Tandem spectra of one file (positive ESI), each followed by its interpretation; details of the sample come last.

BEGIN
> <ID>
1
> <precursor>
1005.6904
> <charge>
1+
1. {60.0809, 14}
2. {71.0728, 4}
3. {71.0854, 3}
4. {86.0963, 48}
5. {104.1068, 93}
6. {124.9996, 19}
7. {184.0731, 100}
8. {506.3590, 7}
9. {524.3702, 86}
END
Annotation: Fragments with one fitting formula: 104.1068 C5H14NO+, 86.0963 C5H12N+, 60.0809 C3H10N+. Often a marker: 104.1068 (choline); isomers are possible. Formula: undetermined. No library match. Retention time: 8.2 min.

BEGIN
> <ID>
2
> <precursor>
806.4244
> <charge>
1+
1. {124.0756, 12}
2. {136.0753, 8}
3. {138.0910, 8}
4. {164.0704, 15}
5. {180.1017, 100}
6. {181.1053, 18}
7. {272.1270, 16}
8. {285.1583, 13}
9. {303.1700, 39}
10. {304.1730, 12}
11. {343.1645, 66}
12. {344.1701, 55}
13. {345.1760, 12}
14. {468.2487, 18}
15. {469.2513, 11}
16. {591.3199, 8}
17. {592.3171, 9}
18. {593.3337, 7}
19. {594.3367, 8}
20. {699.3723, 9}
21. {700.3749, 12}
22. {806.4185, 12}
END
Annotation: Fragments with one fitting formula: 138.0910 C8H12NO+, 136.0753 C8H10NO+, 124.0756 C7H10NO+. Formula: undetermined. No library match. Retention time: 6.0 min.

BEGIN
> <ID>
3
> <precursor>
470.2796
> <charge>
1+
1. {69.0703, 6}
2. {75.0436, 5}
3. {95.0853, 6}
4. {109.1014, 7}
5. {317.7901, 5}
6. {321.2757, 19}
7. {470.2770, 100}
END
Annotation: Best ion formula, uncertain: C30H36N3O2+. Retention time: 8.6 min.

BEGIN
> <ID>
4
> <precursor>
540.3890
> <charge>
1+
1. {55.0545, 5} C4H7+
2. {67.0543, 5} C5H7+
3. {69.0699, 10} C5H9+
4. {79.0543, 6} C6H7+
5. {81.0696, 13} C6H9+
6. {86.0964, 100} C5H12N+
7. {93.0698, 10} C7H9+
8. {95.0854, 14} C7H11+
9. {105.0695, 9} C8H9+
10. {107.0854, 12} C8H11+
11. {109.1010, 8} C8H13+
12. {119.0853, 9} C9H11+
13. {121.1010, 7} C9H13+
14. {123.0432, 4} C7H7O2+
15. {131.0850, 5} C10H11+
16. {132.1017, 91} C6H14NO2+
17. {133.1018, 4} C10H13+
18. {145.1011, 7} C11H13+
19. {149.0961, 5} C10H13O+
20. {155.0862, 5} C12H11+
21. {196.8037, 4}
22. {487.3419, 7} C30H47O5+
END
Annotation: Best ion formula, uncertain: C30H54NO7+. Another ion of the same compound would help confirm this. Retention time: 6.2 min.

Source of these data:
Species: Mus musculus
Acquired on: Q Exactive
Study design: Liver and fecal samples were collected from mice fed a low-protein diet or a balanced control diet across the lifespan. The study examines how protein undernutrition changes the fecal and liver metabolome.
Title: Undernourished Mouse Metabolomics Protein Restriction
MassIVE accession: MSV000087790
